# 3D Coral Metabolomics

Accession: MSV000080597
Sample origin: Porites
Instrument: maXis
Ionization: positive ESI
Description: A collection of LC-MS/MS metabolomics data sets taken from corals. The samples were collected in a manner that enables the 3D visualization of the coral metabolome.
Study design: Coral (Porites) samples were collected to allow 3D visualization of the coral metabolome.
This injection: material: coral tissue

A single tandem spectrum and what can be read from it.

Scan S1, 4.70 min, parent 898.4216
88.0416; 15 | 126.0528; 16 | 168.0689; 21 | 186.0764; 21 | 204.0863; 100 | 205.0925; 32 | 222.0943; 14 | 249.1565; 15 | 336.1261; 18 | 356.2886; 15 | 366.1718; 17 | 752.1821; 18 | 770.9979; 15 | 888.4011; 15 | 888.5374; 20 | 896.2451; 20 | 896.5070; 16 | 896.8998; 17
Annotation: No confident match or formula.
